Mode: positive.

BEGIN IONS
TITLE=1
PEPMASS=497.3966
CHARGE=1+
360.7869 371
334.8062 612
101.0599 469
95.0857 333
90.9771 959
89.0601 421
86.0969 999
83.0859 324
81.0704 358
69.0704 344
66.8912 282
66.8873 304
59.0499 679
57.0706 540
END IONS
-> Fragments with one fitting formula: 101.0599 C5H9O2+, 95.0857 C7H11+, 89.0601 C4H9O2+, 86.0969 C5H12N+, 83.0859 C6H11+, 81.0704 C6H9+, 69.0704 C5H9+, 59.0499 C3H7O+, 57.0706 C4H9+. Retention time: 69.0 min.

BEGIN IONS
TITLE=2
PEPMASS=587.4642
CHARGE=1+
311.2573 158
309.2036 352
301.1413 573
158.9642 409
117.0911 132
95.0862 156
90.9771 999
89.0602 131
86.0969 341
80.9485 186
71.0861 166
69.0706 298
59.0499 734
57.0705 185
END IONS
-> Fragments with one fitting formula: 117.0911 C6H13O2+, 95.0862 C7H11+, 89.0602 C4H9O2+, 86.0969 C5H12N+, 71.0861 C5H11+, 69.0706 C5H9+, 59.0499 C3H7O+, 57.0705 C4H9+. Retention time: 69.0 min.

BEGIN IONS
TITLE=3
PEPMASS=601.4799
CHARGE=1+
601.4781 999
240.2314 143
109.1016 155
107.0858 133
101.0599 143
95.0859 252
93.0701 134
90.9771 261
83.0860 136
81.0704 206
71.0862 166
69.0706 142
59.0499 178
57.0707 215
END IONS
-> Fragments with one fitting formula: 109.1016 C8H13+, 107.0858 C8H11+, 101.0599 C5H9O2+, 95.0859 C7H11+, 93.0701 C7H9+, 83.0860 C6H11+, 81.0704 C6H9+, 71.0862 C5H11+, 69.0706 C5H9+, 59.0499 C3H7O+, 57.0707 C4H9+. Retention time: 68.6 min.

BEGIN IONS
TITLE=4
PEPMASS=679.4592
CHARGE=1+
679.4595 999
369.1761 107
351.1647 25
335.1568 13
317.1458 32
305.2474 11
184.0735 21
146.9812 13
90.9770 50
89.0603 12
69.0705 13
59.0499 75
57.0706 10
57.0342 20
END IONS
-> Fragments with one fitting formula: 89.0603 C4H9O2+, 69.0705 C5H9+, 59.0499 C3H7O+, 57.0706 C4H9+, 57.0342 C3H5O+. Retention time: 69.3 min.

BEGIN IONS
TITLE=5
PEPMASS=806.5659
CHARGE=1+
747.4924 37
624.5044 129
623.5003 723
601.5189 129
341.3067 40
313.2733 51 C19H37O3+
184.0732 92
146.9817 999 C2H5NaO4P+
95.0860 56 C7H11+
86.0969 439 C5H12N+
83.0861 33
81.0704 46 C6H9+
71.0736 34
57.0706 42 C4H9+
END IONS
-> C44H82NNaO8P+; most likely C44H82NO8P as [M+Na]+. No structure assigned. Likely class: Glycerophospholipids. (p = 0.82). Retention time: 69.1 min.

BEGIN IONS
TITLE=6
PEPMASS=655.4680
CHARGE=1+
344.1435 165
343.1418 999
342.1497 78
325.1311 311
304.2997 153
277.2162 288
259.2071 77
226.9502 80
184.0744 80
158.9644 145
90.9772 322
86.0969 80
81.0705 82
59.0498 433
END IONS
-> Fragments with one fitting formula: 86.0969 C5H12N+, 81.0705 C6H9+, 59.0498 C3H7O+. Retention time: 69.2 min.

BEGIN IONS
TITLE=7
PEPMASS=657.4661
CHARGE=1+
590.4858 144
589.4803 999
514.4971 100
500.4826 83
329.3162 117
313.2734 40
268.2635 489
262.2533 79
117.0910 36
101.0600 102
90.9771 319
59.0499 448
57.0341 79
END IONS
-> Fragments with one fitting formula: 101.0600 C5H9O2+, 59.0499 C3H7O+, 57.0341 C3H5O+. Retention time: 69.5 min.

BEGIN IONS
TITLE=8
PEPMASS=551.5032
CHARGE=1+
311.2578 999 C19H35O3+
121.1014 247 C9H13+
111.1171 237 C8H15+
109.1016 194 C8H13+
97.1016 595 C7H13+
95.0860 287 C7H11+
90.9771 426
83.0860 769 C6H11+
81.0704 423 C6H9+
71.0862 238 C5H11+
69.0706 832 C5H9+
66.9477 185
57.0707 426 C4H9+
55.0550 257 C4H7+
END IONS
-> Tentative composition C35H67O4+. (p = 0.78). Retention time: 69.3 min.

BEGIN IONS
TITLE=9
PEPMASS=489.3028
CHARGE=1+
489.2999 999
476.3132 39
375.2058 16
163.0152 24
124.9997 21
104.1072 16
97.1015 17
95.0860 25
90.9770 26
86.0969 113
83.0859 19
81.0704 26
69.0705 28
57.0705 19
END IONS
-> Fragments with one fitting formula: 104.1072 C5H14NO+, 97.1015 C7H13+, 95.0860 C7H11+, 86.0969 C5H12N+, 83.0859 C6H11+, 81.0704 C6H9+, 69.0705 C5H9+, 57.0705 C4H9+. Retention time: 69.1 min.

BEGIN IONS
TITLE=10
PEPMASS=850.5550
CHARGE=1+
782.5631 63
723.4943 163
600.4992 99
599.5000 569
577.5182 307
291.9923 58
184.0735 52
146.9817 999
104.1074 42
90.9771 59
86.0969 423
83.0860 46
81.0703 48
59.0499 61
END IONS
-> Fragments with one fitting formula: 86.0969 C5H12N+, 59.0499 C3H7O+. Retention time: 68.9 min.

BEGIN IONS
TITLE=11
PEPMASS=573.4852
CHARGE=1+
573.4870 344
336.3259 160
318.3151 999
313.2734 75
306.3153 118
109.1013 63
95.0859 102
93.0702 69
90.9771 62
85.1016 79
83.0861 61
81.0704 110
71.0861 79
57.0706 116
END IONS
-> Tentative composition C35H66NaO4+. Another ion of the same compound would help confirm this. Retention time: 69.2 min.

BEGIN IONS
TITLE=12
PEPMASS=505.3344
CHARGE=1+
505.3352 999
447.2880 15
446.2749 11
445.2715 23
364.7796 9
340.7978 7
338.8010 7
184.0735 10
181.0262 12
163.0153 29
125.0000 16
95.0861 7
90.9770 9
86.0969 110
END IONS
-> Fragments with one fitting formula: 95.0861 C7H11+, 86.0969 C5H12N+. Retention time: 68.7 min.

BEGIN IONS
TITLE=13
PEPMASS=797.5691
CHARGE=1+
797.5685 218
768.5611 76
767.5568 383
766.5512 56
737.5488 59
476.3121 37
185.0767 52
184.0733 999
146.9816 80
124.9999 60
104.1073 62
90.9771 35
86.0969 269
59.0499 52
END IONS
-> Fragments with one fitting formula: 104.1073 C5H14NO+, 86.0969 C5H12N+, 59.0499 C3H7O+. Retention time: 68.9 min.

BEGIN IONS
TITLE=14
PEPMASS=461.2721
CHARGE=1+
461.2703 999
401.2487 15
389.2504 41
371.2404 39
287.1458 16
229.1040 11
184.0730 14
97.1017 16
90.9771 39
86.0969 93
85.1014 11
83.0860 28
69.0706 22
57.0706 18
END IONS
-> Fragments with one fitting formula: 97.1017 C7H13+, 86.0969 C5H12N+, 85.1014 C6H13+, 83.0860 C6H11+, 69.0706 C5H9+, 57.0706 C4H9+. Retention time: 69.8 min.

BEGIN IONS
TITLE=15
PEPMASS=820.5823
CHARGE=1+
638.5200 99
637.5159 482
615.5331 150 C38H72NaO4+
532.3726 48
476.3127 58 C22H48NNaO6P+
184.0733 199
146.9816 999 C2H5NaO4P+
97.1015 46 C7H13+
95.0861 80 C7H11+
90.9772 47
86.0969 546 C5H12N+
81.0703 50 C6H9+
71.0735 53
59.0500 93 C3H7O+
END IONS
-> C45H84NNaO8P+; most likely C45H84NO8P as [M+Na]+. No structure assigned. Likely class: Glycerophospholipids. (p = 0.80). Retention time: 69.4 min.

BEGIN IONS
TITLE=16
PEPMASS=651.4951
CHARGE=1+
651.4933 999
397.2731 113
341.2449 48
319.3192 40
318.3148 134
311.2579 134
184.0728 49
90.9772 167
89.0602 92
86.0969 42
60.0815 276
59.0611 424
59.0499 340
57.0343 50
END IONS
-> Fragments with one fitting formula: 89.0602 C4H9O2+, 86.0969 C5H12N+, 60.0815 C3H10N+, 59.0611 C2H7N2+, 59.0499 C3H7O+, 57.0343 C3H5O+. Retention time: 69.2 min.

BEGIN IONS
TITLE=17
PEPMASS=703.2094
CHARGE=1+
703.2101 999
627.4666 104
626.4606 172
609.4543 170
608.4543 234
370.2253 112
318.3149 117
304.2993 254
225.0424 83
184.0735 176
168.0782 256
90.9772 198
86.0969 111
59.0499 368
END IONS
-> Fragments with one fitting formula: 86.0969 C5H12N+, 59.0499 C3H7O+. Retention time: 69.3 min.

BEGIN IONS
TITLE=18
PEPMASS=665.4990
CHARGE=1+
559.4880 105
558.4852 787
541.4792 82
540.4745 577 C34H63NNaO2+
497.2733 33
496.2703 52
190.9450 44
148.0133 999 C2H8NNaO3P+
130.0030 195
90.9771 73
59.0500 117 C3H7O+
57.0342 31
END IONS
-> C36H71N2NaO5P+; most likely C36H71N2O5P as [M+Na]+. No structure assigned. Another ion of the same compound would help confirm this. (p = 0.82). Retention time: 69.5 min.

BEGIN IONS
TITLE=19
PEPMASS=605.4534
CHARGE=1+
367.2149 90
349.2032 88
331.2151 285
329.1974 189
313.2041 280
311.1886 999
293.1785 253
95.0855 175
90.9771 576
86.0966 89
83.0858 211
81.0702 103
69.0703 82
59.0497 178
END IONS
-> Fragments with one fitting formula: 95.0855 C7H11+, 86.0966 C5H12N+, 83.0858 C6H11+, 81.0702 C6H9+, 69.0703 C5H9+, 59.0497 C3H7O+. Retention time: 69.5 min.

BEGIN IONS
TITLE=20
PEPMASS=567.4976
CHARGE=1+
313.2737 956 C19H37O3+
311.2577 999 C19H35O3+
135.1165 273 C10H15+
109.1014 358 C8H13+
97.1016 385 C7H13+
95.0858 511 C7H11+
90.9771 515
85.1017 316 C6H13+
83.0861 493 C6H11+
81.0705 402 C6H9+
71.0862 461 C5H11+
69.0706 271 C5H9+
67.0548 236 C5H7+
57.0707 526 C4H9+
END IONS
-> C35H67O5+; most likely C35H66O5 as [M+H]+. No structure assigned. Likely class: Glycerolipids. (p = 0.98). Retention time: 69.4 min.

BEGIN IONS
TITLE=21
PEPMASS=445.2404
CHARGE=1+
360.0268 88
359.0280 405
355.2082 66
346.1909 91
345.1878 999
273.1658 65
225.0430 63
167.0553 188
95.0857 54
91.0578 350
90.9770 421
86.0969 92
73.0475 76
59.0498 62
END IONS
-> Fragments with one fitting formula: 95.0857 C7H11+, 86.0969 C5H12N+, 59.0498 C3H7O+. Retention time: 69.0 min.

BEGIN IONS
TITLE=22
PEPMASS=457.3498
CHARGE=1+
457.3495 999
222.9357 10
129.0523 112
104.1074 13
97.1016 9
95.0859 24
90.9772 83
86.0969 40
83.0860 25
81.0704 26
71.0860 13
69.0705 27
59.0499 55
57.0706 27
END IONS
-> Fragments with one fitting formula: 104.1074 C5H14NO+, 97.1016 C7H13+, 95.0859 C7H11+, 86.0969 C5H12N+, 83.0860 C6H11+, 81.0704 C6H9+, 71.0860 C5H11+, 69.0705 C5H9+, 59.0499 C3H7O+, 57.0706 C4H9+. Retention time: 69.0 min.

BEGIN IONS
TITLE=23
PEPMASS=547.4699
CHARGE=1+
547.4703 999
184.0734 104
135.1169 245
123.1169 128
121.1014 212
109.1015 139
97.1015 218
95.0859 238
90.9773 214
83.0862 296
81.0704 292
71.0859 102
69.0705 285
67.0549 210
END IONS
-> Fragments with one fitting formula: 135.1169 C10H15+, 123.1169 C9H15+, 121.1014 C9H13+, 109.1015 C8H13+, 97.1015 C7H13+, 95.0859 C7H11+, 83.0862 C6H11+, 81.0704 C6H9+, 71.0859 C5H11+, 69.0705 C5H9+, 67.0549 C5H7+. Retention time: 68.7 min.

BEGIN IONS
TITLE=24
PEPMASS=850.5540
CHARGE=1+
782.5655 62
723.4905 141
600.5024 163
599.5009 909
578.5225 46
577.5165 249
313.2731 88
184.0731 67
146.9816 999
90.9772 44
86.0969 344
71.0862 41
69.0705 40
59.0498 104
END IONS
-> Fragments with one fitting formula: 86.0969 C5H12N+, 59.0498 C3H7O+. Retention time: 69.4 min.

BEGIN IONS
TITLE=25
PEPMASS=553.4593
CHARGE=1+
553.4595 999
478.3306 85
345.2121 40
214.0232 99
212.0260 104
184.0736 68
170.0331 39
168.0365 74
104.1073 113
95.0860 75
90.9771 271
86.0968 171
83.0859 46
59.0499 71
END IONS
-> Fragments with one fitting formula: 104.1073 C5H14NO+, 95.0860 C7H11+, 86.0968 C5H12N+, 83.0859 C6H11+, 59.0499 C3H7O+. Retention time: 68.6 min.

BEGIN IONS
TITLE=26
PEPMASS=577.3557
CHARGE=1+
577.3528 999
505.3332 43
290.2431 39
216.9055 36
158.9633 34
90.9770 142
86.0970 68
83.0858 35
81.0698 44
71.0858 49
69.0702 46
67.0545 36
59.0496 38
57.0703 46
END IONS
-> Fragments with one fitting formula: 86.0970 C5H12N+, 83.0858 C6H11+, 81.0698 C6H9+, 71.0858 C5H11+, 69.0702 C5H9+, 67.0545 C5H7+, 59.0496 C3H7O+, 57.0703 C4H9+. Retention time: 69.1 min.

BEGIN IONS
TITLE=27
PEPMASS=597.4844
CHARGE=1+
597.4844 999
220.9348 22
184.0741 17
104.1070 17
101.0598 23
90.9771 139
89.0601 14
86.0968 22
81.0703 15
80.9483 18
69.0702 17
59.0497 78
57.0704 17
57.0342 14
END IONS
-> Fragments with one fitting formula: 104.1070 C5H14NO+, 101.0598 C5H9O2+, 89.0601 C4H9O2+, 86.0968 C5H12N+, 81.0703 C6H9+, 69.0702 C5H9+, 59.0497 C3H7O+, 57.0704 C4H9+, 57.0342 C3H5O+. Retention time: 69.0 min.

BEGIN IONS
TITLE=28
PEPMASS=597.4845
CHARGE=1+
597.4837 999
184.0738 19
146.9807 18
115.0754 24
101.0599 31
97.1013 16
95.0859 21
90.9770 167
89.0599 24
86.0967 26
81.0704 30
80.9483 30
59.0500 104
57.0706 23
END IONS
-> Fragments with one fitting formula: 115.0754 C6H11O2+, 101.0599 C5H9O2+, 97.1013 C7H13+, 95.0859 C7H11+, 89.0599 C4H9O2+, 86.0967 C5H12N+, 81.0704 C6H9+, 59.0500 C3H7O+, 57.0706 C4H9+. Retention time: 69.5 min.

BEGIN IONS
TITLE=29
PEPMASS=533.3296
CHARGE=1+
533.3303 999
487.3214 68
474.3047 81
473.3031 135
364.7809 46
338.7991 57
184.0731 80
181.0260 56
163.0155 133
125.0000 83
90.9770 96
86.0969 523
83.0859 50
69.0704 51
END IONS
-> Fragments with one fitting formula: 86.0969 C5H12N+, 83.0859 C6H11+, 69.0704 C5H9+. Retention time: 69.0 min.

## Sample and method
Organism: Bathymodiolus azoricus
Instrument: Q Exactive
Preparation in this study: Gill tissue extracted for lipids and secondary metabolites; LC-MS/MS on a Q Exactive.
This injection: material: gill tissue
Data set: Bathymodiolus comp
MassIVE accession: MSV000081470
